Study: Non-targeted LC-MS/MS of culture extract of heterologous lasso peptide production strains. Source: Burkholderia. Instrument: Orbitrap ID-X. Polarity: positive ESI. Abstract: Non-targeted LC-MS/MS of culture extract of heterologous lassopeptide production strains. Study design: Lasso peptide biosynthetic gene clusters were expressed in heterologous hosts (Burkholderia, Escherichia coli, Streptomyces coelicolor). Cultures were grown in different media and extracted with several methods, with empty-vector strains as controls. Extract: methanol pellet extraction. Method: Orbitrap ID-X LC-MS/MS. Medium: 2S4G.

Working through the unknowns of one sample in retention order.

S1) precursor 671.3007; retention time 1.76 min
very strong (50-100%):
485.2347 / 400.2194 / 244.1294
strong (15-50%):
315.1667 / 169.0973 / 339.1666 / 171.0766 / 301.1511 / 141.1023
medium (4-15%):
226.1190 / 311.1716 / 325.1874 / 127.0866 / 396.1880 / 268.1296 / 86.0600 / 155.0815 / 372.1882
By mass alone: 171.0766 C7H11N2O3+, 169.0973 C8H13N2O2+, 155.0815 C7H11N2O2+, 141.1023 C7H13N2O+, 127.0866 C6H11N2O+, 86.0600 C4H8NO+. No formula scored well. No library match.

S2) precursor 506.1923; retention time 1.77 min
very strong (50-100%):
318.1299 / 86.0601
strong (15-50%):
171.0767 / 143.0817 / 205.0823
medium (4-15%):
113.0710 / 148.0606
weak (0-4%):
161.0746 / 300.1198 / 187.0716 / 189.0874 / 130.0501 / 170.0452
By mass alone: 171.0767 C7H11N2O3+, 143.0817 C6H11N2O2+, 113.0710 C5H9N2O+, 86.0601 C4H8NO+. Formula candidates: C19H32N5O9S+ (100% of fragment height). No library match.

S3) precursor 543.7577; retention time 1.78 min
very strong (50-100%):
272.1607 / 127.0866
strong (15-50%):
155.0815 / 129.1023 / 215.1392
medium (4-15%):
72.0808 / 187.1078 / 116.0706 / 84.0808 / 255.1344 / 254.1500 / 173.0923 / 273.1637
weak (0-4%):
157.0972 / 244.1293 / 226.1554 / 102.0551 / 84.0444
By mass alone: 155.0815 C7H11N2O2+, 129.1023 C6H13N2O+, 127.0866 C6H11N2O+, 116.0706 C5H10NO2+, 84.0808 C5H10N+, 72.0808 C4H10N+. No formula scored well. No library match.

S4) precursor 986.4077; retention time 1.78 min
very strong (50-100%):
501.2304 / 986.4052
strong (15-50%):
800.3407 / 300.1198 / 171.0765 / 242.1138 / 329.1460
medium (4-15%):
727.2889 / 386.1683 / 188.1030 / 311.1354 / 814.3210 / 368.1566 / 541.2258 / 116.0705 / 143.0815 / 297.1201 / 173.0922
By mass alone: 173.0922 C7H13N2O3+, 171.0765 C7H11N2O3+, 143.0815 C6H11N2O2+, 116.0705 C5H10NO2+. No formula scored well. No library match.

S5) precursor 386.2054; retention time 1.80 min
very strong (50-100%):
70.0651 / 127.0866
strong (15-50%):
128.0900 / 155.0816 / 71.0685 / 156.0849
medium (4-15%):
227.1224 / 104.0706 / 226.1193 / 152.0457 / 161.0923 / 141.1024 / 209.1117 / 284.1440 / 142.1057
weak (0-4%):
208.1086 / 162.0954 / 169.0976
By mass alone: 161.0923 C6H13N2O3+, 155.0816 C7H11N2O2+, 152.0457 C6H6N3O2+, 141.1024 C7H13N2O+, 127.0866 C6H11N2O+, 104.0706 C4H10NO2+, 70.0651 C4H8N+. Possible markers: 70.0651 (proline immonium). No formula scored well. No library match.

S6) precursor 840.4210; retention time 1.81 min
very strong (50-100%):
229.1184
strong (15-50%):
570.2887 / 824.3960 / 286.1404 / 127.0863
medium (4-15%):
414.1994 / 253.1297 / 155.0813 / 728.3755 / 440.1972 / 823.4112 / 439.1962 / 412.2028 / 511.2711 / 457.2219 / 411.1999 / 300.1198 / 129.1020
By mass alone: 155.0813 C7H11N2O2+, 129.1020 C6H13N2O+, 127.0863 C6H11N2O+. No formula scored well. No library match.

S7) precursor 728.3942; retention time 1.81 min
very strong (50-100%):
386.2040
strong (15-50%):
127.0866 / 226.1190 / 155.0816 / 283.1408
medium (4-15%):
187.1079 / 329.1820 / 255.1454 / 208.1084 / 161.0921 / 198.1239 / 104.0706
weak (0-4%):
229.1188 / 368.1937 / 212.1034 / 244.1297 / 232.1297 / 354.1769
By mass alone: 155.0816 C7H11N2O2+, 127.0866 C6H11N2O+. No formula scored well. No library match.

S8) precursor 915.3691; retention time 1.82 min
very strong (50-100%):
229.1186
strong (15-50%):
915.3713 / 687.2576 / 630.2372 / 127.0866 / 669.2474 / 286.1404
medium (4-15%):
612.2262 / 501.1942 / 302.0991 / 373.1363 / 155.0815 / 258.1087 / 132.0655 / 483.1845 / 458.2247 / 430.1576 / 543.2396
By mass alone: 155.0815 C7H11N2O2+, 132.0655 C5H10NO3+, 127.0866 C6H11N2O+. No formula scored well. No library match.
